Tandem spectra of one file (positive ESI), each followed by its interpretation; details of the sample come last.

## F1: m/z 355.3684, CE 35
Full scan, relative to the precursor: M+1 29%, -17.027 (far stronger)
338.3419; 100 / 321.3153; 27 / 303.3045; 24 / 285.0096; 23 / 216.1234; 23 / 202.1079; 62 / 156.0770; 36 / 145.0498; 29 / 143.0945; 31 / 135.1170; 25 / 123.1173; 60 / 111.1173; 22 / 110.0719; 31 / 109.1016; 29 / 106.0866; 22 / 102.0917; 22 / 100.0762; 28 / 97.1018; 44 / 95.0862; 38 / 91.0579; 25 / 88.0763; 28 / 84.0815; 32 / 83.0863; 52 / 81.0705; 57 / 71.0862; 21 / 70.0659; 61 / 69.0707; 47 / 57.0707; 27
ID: Likely formula C22H43NO ([M+NH4]+, ion C22H47N2O+). RT 3.0 min.
Peaks: m/z 338.3419 C22H44NO+ (NH3 lost); m/z 135.1170 C10H15+; m/z 123.1173 C9H15+; m/z 111.1173 C8H15+; m/z 109.1016 C8H13+; m/z 102.0917 C5H12NO+; m/z 100.0762 C5H10NO+; m/z 97.1018 C7H13+; m/z 95.0862 C7H11+; m/z 88.0763 C4H10NO+; m/z 84.0815 C5H10N+; m/z 83.0863 C6H11+; m/z 81.0705 C6H9+; m/z 71.0862 C5H11+; m/z 70.0659 C4H8N+; m/z 69.0707 C5H9+; m/z 57.0707 C4H9+

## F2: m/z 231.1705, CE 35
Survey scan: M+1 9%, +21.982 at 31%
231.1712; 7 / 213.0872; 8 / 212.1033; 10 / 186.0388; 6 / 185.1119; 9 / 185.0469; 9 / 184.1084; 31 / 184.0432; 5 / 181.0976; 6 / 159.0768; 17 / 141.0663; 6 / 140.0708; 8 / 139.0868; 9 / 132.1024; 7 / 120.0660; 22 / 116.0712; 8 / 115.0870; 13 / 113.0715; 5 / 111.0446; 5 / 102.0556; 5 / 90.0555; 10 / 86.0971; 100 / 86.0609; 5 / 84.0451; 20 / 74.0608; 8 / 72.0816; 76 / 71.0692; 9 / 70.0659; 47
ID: Likely formula C11H22N2O3 ([M+H]+, ion C11H23N2O3+). RT 3.1 min.
Ranked candidates for C11H22N2O3 [M+H]+: Valylleucine, CC(C)CC(NC(=O)C(N)C(C)C)C(=O)O: 0.04; Leucylvaline, CC(C)CC(N)C(=O)NC(C(=O)O)C(C)C: 0.04; H-Ile-Val-OH, CCC(C)C(N)C(=O)NC(C(=O)O)C(C)C: 0.04; other: 0.88
Peaks: m/z 231.1712 precursor; m/z 159.0768 C6H11N2O3+ (C5H12 lost); m/z 132.1024 C6H14NO2+ (C5H9NO lost); m/z 120.0660 C4H10NO3+; m/z 116.0712 C5H10NO2+; m/z 115.0870 C5H11N2O+; m/z 113.0715 C5H9N2O+; m/z 111.0446 C6H7O2+; m/z 102.0556 C4H8NO2+; m/z 90.0555 C3H8NO2+; m/z 86.0971 C5H12N+; m/z 86.0609 C4H8NO+; m/z 84.0451 C4H6NO+; m/z 74.0608 C3H8NO+; m/z 72.0816 C4H10N+; m/z 70.0659 C4H8N+

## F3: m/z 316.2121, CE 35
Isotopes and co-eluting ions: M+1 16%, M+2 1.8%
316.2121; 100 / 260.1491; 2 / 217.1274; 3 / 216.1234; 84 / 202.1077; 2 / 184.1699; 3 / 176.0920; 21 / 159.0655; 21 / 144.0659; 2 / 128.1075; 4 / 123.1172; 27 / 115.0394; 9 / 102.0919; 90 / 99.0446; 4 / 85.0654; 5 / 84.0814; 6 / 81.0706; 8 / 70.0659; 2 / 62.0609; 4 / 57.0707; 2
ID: [M+H]+ of C16H29NO5; best candidate, uncertain: COC(=O)CCC(=O)OCCN1C(C)(C)CC(O)CC1(C)C. RT 3.0 min.
Ranked candidates for C16H29NO5 [M+H]+: COC(=O)CCC(=O)OCCN1C(C)(C)CC(O)CC1(C)C: 0.62; C=C(CC(=O)OC)OOCCN1C(C)(C)CC(O)CC1(C)C: 0.07; COC(=O)CCC(=O)OCCN1C(C)(C)CCC(O)C1(C)C: 0.05; other: 0.26
Peaks: m/z 316.2121 precursor; m/z 216.1234 C10H18NO4+; m/z 176.0920 C7H14NO4+; m/z 159.0655 C7H11O4+; m/z 128.1075 C7H14NO+; m/z 123.1172 C9H15+; m/z 115.0394 C5H7O3+; m/z 102.0919 C5H12NO+; m/z 85.0654 C5H9O+; m/z 84.0814 C5H10N+; m/z 81.0706 C6H9+; m/z 62.0609 C2H8NO+

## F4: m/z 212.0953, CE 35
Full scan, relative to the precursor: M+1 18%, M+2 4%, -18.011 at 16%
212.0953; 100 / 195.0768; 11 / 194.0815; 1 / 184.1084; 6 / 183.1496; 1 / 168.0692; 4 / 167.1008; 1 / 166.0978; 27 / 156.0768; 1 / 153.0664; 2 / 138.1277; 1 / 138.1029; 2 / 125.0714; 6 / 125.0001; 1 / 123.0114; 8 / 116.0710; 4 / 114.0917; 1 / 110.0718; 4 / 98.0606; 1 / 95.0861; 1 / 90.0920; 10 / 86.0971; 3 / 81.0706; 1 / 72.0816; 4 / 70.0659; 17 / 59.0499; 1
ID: Tentative composition C7H18NO4S+. RT 3.1 min.

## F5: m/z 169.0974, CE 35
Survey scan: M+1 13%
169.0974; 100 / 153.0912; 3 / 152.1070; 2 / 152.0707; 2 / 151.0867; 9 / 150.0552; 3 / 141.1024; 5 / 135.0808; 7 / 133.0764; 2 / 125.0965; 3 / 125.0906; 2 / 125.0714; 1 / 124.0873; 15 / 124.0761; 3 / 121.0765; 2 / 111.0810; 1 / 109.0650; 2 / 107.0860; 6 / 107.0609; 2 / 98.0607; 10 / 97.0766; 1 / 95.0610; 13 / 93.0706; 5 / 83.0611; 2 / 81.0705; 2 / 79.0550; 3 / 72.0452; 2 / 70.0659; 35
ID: [M+H]+ of C8H12N2O2; best candidate, uncertain: Cyclo(-Ala-Pro), CC1N=C(O)C2CCCN2C1=O. RT 3.0 min.
Ranked candidates for C8H12N2O2 [M+H]+: Cyclo(-Ala-Pro), CC1N=C(O)C2CCCN2C1=O: 0.62; N-prop-2-enoylpyrrolidine-2-carboxamide, C=CC(=O)NC(=O)C1CCCN1: 0.04; other: 0.34
Peaks: m/z 169.0974 precursor; m/z 152.0707 C8H10NO2+ (NH3 lost); m/z 151.0867 C8H11N2O+ (H2O lost); m/z 141.1024 C7H13N2O+ (CO lost); m/z 133.0764 C8H9N2+ (2 H2O lost); m/z 124.0761 C7H10NO+ (CH3NO lost); m/z 121.0765 C7H9N2+ (CH4O2 lost); m/z 111.0810 C7H11O+ (CH2N2O lost); m/z 109.0650 C7H9O+ (CH4N2O lost); m/z 107.0609 C6H7N2+ (C2H6O2 lost); m/z 98.0607 C5H8NO+ (C3H5NO lost); m/z 97.0766 C5H9N2+ (C3H4O2 lost); m/z 95.0610 C5H7N2+ (C3H6O2 lost); m/z 93.0706 C7H9+ (CH4N2O2 lost); m/z 83.0611 C4H7N2+ (C4H6O2 lost); m/z 81.0705 C6H9+ (C2H4N2O2 lost); m/z 79.0550 C6H7+ (C2H6N2O2 lost); m/z 72.0452 C3H6NO+ (C5H7NO lost); m/z 70.0659 C4H8N+ (C4H5NO2 lost)

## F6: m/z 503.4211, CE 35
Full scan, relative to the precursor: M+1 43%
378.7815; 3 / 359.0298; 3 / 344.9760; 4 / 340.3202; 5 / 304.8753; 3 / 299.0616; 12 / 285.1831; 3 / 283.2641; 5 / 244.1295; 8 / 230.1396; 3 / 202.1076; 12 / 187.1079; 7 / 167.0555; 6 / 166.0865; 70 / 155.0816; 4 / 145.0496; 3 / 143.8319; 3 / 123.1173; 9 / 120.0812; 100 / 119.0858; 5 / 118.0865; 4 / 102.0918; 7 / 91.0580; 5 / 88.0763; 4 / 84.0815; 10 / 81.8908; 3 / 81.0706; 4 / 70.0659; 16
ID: Tentative composition C31H55N2O3+. RT 3.1 min.
Peaks: m/z 283.2641 C18H35O2+; m/z 187.1079 C8H15N2O3+; m/z 166.0865 C9H12NO2+; m/z 123.1173 C9H15+; m/z 120.0812 C8H10N+; m/z 119.0858 C9H11+; m/z 118.0865 C5H12NO2+; m/z 102.0918 C5H12NO+; m/z 88.0763 C4H10NO+; m/z 84.0815 C5H10N+; m/z 81.0706 C6H9+; m/z 70.0659 C4H8N+

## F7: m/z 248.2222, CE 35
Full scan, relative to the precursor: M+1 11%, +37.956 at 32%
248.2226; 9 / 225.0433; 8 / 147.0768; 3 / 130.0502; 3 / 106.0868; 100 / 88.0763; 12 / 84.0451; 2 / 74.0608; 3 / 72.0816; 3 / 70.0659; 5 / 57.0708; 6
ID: Likely formula C13H29NO3 ([M+H]+, ion C13H30NO3+). Class: Organonitrogen compounds. RT 3.2 min.
Peaks: m/z 248.2226 precursor; m/z 106.0868 C4H12NO2+; m/z 88.0763 C4H10NO+; m/z 70.0659 C4H8N+; m/z 57.0708 C4H9+

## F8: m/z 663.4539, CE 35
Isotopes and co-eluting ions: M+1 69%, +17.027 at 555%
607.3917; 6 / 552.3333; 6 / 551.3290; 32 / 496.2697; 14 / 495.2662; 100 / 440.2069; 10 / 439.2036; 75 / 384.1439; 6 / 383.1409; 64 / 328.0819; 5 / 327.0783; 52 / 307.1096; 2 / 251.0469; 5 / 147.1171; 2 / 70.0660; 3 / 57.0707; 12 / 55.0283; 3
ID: [M+H]+ of C42H63O4P; probably Tris(2,4-di-tert-butylphenyl)phosphate, CC(C)(C)c1ccc(OP(=O)(Oc2ccc(C(C)(C)C)cc2C(C)(C)C)Oc2ccc(C(C)(C)C)cc2C(C)(C)C)c(C(C)(C)C)c1 or a near isomer. Class: Organic phosphoric acids and derivatives. RT 3.1 min.
Ranked candidates for C42H63O4P [M+H]+: Tris(2,4-di-tert-butylphenyl)phosphate, CC(C)(C)c1ccc(OP(=O)(Oc2ccc(C(C)(C)C)cc2C(C)(C)C)Oc2ccc(C(C)(C)C)cc2C(C)(C)C)c(C(C)(C)C)c1: 0.38; tris(3,5-ditert-butylphenyl) phosphate, CC(C)(C)c1cc(OP(=O)(Oc2cc(C(C)(C)C)cc(C(C)(C)C)c2)Oc2cc(C(C)(C)C)cc(C(C)(C)C)c2)cc(C(C)(C)C)c1: 0.05; tris[2-(2,4,4-trimethylpentan-2-yl)phenyl] phosphate, CC(C)(C)CC(C)(C)c1ccccc1OP(=O)(Oc1ccccc1C(C)(C)CC(C)(C)C)Oc1ccccc1C(C)(C)CC(C)(C)C: 0.05; other: 0.52
Peaks: m/z 607.3917 C38H56O4P+ (C4H8 lost); m/z 551.3290 C34H48O4P+; m/z 495.2662 C30H40O4P+; m/z 439.2036 C26H32O4P+; m/z 383.1409 C22H24O4P+; m/z 327.0783 C18H16O4P+; m/z 251.0469 C12H12O4P+; m/z 57.0707 C4H9+

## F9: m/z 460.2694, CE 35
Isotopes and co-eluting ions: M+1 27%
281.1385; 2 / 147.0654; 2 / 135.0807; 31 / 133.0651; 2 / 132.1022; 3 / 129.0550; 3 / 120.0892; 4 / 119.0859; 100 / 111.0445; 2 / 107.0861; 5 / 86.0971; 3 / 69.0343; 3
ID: Tentative composition C26H38NO6+. This scan alone may not settle the call. RT 3.2 min.
Peaks: m/z 135.0807 C9H11O+; m/z 119.0859 C9H11+; m/z 107.0861 C8H11+

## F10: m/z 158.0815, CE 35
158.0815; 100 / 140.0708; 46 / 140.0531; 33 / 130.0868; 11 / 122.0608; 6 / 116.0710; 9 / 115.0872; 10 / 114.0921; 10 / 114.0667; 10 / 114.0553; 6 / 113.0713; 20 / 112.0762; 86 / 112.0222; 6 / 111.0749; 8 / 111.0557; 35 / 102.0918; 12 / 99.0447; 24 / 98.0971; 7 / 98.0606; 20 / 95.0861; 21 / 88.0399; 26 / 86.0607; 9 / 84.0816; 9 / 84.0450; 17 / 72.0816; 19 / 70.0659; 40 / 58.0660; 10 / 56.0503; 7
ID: Likely formula C7H11NO3 ([M+H]+, ion C7H12NO3+). The spectrum may be mixed. RT 3.1 min.
Ranked candidates for C7H11NO3 [M+H]+: N-acetylproline, CC(=O)N1CCCC1C(=O)O: 0.14; other: 0.86
Peaks: m/z 158.0815 precursor; m/z 140.0708 C7H10NO2+ (H2O lost); m/z 130.0868 C6H12NO2+ (CO lost); m/z 122.0608 C7H8NO+ (2 H2O lost); m/z 116.0710 C5H10NO2+ (C2H2O lost); m/z 114.0921 C6H12NO+ (CO2 lost); m/z 114.0553 C5H8NO2+ (C2H4O lost); m/z 112.0762 C6H10NO+ (CH2O2 lost); m/z 102.0918 C5H12NO+ (C2O2 lost); m/z 99.0447 C5H7O2+ (C2H5NO lost); m/z 98.0606 C5H8NO+ (C2H4O2 lost); m/z 88.0399 C3H6NO2+ (C4H6O lost); m/z 86.0607 C4H8NO+ (C3H4O2 lost); m/z 84.0816 C5H10N+ (C2H2O3 lost); m/z 84.0450 C4H6NO+ (C3H6O2 lost); m/z 72.0816 C4H10N+ (C3H2O3 lost); m/z 70.0659 C4H8N+ (C3H4O3 lost); m/z 58.0660 C3H8N+; m/z 56.0503 C3H6N+

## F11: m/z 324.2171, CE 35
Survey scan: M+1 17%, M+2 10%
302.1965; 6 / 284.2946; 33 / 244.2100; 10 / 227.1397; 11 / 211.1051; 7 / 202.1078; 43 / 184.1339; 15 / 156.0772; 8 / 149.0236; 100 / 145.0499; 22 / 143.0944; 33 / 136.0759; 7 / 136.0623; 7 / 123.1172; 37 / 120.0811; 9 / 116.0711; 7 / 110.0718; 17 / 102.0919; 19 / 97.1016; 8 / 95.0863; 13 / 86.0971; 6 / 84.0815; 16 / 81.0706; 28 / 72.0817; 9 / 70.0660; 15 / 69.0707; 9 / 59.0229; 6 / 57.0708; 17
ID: Tentative composition C18H30NO4+. RT 3.1 min.
Peaks: m/z 202.1078 C9H16NO4+; m/z 184.1339 C10H18NO2+; m/z 149.0236 C8H5O3+; m/z 145.0499 C6H9O4+; m/z 136.0759 C8H10NO+; m/z 123.1172 C9H15+; m/z 120.0811 C8H10N+; m/z 116.0711 C5H10NO2+; m/z 102.0919 C5H12NO+; m/z 97.1016 C7H13+; m/z 95.0863 C7H11+; m/z 86.0971 C5H12N+; m/z 84.0815 C5H10N+; m/z 81.0706 C6H9+; m/z 72.0817 C4H10N+; m/z 70.0660 C4H8N+; m/z 69.0707 C5H9+; m/z 57.0708 C4H9+

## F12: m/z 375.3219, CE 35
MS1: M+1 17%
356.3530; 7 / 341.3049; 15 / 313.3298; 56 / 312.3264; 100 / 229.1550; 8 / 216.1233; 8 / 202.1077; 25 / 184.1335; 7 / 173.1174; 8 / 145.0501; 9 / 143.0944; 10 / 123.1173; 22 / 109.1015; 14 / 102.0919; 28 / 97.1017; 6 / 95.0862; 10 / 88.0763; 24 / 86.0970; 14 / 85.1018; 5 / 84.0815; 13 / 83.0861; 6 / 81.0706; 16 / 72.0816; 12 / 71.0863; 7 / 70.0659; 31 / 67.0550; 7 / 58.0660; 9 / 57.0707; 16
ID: By mass alone: 145.0501 C6H9O4+, 123.1173 C9H15+, 109.1015 C8H13+, 102.0919 C5H12NO+, 97.1017 C7H13+, 95.0862 C7H11+, 88.0763 C4H10NO+, 86.0970 C5H12N+, 85.1018 C6H13+, 84.0815 C5H10N+, 83.0861 C6H11+, 81.0706 C6H9+, 72.0816 C4H10N+, 71.0863 C5H11+, 70.0659 C4H8N+, 67.0550 C5H7+. RT 3.1 min.

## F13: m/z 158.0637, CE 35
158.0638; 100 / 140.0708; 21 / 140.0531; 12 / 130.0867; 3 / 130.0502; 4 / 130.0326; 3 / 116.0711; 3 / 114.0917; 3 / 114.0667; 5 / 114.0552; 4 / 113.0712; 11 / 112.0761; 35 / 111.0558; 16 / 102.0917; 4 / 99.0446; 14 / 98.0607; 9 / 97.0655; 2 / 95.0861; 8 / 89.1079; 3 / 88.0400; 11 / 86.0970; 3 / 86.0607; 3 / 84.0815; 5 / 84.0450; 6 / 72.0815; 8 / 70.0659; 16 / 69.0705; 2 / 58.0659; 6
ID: Likely formula C7H11NOS ([M+H]+, ion C7H12NOS+). The spectrum may be mixed. RT 3.2 min.
Peaks: m/z 158.0638 precursor; m/z 140.0531 C7H10NS+ (H2O lost); m/z 130.0326 C5H8NOS+ (C2H4 lost); m/z 114.0917 C6H12NO+ (CS lost); m/z 112.0761 C6H10NO+ (CH2S lost); m/z 98.0607 C5H8NO+ (C2H4S lost); m/z 97.0655 C6H9O+ (CH3NS lost); m/z 95.0861 C7H11+ (HNOS lost); m/z 86.0970 C5H12N+ (C2OS lost); m/z 86.0607 C4H8NO+ (C3H4S lost); m/z 84.0815 C5H10N+ (C2H2OS lost); m/z 84.0450 C4H6NO+ (C3H6S lost); m/z 72.0815 C4H10N+ (C3H2OS lost); m/z 70.0659 C4H8N+ (C3H4OS lost); m/z 69.0705 C5H9+ (C2H3NOS lost); m/z 58.0659 C3H8N+ (C4H4OS lost)

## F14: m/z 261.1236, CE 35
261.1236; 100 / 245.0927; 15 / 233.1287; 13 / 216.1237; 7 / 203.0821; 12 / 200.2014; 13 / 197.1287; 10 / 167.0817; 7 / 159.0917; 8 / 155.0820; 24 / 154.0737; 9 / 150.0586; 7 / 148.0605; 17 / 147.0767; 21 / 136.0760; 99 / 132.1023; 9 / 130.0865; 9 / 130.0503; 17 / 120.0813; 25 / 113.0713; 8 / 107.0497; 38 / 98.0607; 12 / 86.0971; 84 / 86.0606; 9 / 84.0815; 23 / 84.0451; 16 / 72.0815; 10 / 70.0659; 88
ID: [M+H]+ of C14H16N2O3; probably cyclo(tyrosyl-prolyl), O=C1NC(Cc2ccc(O)cc2)C(=O)N2CCCC12 or a near isomer. Class: Carboxylic acids and derivatives. The spectrum may be mixed. RT 3.2 min.
Ranked candidates for C14H16N2O3 [M+H]+: cyclo(tyrosyl-prolyl), O=C1NC(Cc2ccc(O)cc2)C(=O)N2CCCC12: 0.80; O=C1NC2CCCN(C2=O)C1Cc1ccc(O)cc1: 0.05; other: 0.15
Peaks: m/z 261.1236 precursor; m/z 245.0927 C13H13N2O3+ (CH4 lost); m/z 233.1287 C13H17N2O2+ (CO lost); m/z 203.0821 C11H11N2O2+ (C3H6O lost); m/z 167.0817 C8H11N2O2+ (C6H6O lost); m/z 159.0917 C10H11N2+; m/z 155.0820 C7H11N2O2+; m/z 147.0767 C5H11N2O3+; m/z 136.0760 C8H10NO+; m/z 130.0865 C6H12NO2+; m/z 130.0503 C5H8NO3+; m/z 120.0813 C8H10N+; m/z 113.0713 C5H9N2O+; m/z 107.0497 C7H7O+; m/z 98.0607 C5H8NO+; m/z 86.0971 C5H12N+; m/z 86.0606 C4H8NO+; m/z 84.0815 C5H10N+; m/z 84.0451 C4H6NO+; m/z 72.0815 C4H10N+; m/z 70.0659 C4H8N+

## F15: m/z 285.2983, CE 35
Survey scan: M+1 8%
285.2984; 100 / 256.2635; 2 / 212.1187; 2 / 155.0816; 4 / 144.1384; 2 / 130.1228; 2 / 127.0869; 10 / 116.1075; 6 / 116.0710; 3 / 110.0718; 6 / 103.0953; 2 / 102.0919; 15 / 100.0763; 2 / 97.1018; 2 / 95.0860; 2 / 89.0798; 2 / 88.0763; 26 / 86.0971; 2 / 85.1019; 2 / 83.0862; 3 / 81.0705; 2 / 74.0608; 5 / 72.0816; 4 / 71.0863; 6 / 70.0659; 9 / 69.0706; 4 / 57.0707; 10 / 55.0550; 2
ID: By mass alone: 85.1019 C6H13+, 83.0862 C6H11+, 81.0705 C6H9+, 74.0608 C3H8NO+, 72.0816 C4H10N+, 71.0863 C5H11+, 70.0659 C4H8N+, 69.0706 C5H9+. RT 3.1 min.

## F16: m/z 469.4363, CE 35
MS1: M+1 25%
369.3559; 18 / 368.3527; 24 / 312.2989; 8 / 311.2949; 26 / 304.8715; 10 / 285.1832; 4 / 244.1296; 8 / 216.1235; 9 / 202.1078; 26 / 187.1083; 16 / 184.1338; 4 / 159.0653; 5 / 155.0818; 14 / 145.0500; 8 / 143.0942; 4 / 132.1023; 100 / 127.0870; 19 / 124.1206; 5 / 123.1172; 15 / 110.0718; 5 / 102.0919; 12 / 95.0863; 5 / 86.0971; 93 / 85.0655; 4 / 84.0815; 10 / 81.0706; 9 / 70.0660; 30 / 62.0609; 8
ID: Tentative composition C28H57N2O3+. This scan alone may not settle the call. RT 3.0 min.
Peaks: m/z 368.3527 C23H46NO2+; m/z 311.2949 C20H39O2+; m/z 187.1083 C8H15N2O3+; m/z 184.1338 C10H18NO2+; m/z 155.0818 C7H11N2O2+; m/z 132.1023 C6H14NO2+; m/z 127.0870 C6H11N2O+; m/z 123.1172 C9H15+; m/z 102.0919 C5H12NO+; m/z 95.0863 C7H11+; m/z 86.0971 C5H12N+; m/z 85.0655 C5H9O+; m/z 84.0815 C5H10N+; m/z 81.0706 C6H9+; m/z 70.0660 C4H8N+; m/z 62.0609 C2H8NO+

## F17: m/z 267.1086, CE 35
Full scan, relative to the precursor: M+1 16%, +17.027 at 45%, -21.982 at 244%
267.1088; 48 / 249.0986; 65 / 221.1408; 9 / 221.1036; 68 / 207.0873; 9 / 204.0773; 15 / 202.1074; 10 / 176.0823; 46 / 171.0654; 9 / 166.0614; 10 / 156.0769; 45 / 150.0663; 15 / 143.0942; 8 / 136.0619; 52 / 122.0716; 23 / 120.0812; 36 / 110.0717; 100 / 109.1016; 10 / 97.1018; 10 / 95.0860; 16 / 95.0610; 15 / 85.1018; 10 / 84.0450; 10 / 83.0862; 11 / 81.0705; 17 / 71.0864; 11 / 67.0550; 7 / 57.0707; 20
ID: Tentative composition C11H15N4O4+. The call may need more than this one scan. RT 3.1 min.
Ranked candidates for C11H14N4O4 [M+H]+: O=C1CCC(C(=O)NC(Cc2cnc[nH]2)C(=O)O)N1: 0.07; O=C(O)CCC1NC(=O)C(Cc2cnc[nH]2)NC1=O (in silico): 0.03; other: 0.90
Peaks: m/z 267.1088 precursor; m/z 249.0986 C11H13N4O3+ (H2O lost); m/z 221.1036 C10H13N4O2+ (CH2O2 lost); m/z 204.0773 C10H10N3O2+ (CH5NO2 lost); m/z 176.0823 C9H10N3O+ (C2H5NO3 lost); m/z 171.0654 C8H11O4+ (C3H4N4 lost); m/z 166.0614 C7H8N3O2+; m/z 156.0769 C6H10N3O2+; m/z 150.0663 C7H8N3O+; m/z 143.0942 C5H11N4O+; m/z 136.0619 C4H10NO4+; m/z 122.0716 C6H8N3+; m/z 120.0812 C8H10N+; m/z 110.0717 C5H8N3+; m/z 109.1016 C8H13+; m/z 97.1018 C7H13+; m/z 95.0860 C7H11+; m/z 95.0610 C5H7N2+; m/z 84.0450 C4H6NO+; m/z 83.0862 C6H11+; m/z 81.0705 C6H9+; m/z 71.0864 C5H11+; m/z 67.0550 C5H7+; m/z 57.0707 C4H9+

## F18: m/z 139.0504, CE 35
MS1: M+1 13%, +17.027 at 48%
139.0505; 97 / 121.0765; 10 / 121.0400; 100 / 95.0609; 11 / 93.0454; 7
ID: [M+H]+ of C6H6N2O2; probably Urocanic acid, O=C(O)C=Cc1cnc[nH]1 or a near isomer. Class: Azoles. RT 3.1 min.
Ranked candidates for C6H6N2O2 [M+H]+: Urocanic acid, O=C(O)C=Cc1cnc[nH]1: 0.40; other: 0.60
Peaks: m/z 139.0505 precursor; m/z 121.0400 C6H5N2O+ (H2O lost); m/z 95.0609 C5H7N2+ (CO2 lost); m/z 93.0454 C5H5N2+ (CH2O2 lost)

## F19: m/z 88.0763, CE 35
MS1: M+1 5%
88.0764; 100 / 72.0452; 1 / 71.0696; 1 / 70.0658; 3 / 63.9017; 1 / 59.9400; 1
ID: Precursor loses H2O to 70.0658. By mass alone: 72.0452 C3H6NO+, 70.0658 C4H8N+. RT 3.2 min.

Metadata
Sample origin: Bacteroides fragilis
Mass spectrometer: Thermo Q-Exactive HF
Study design: Stable isotope-resolved metabolomics of polyamine biosynthesis by gut microbes. Fecal microbes from healthy humans and mice, and single Bacteroides strains, were incubated anaerobically with 13C-labelled inulin. Human and mouse microbiomes are compared.
Sample: material: microbial cells; time: 24 h; treatment: 13C-labelled inulin tracer; strain: ATCC 25285; method: HILIC-HRMS
Title: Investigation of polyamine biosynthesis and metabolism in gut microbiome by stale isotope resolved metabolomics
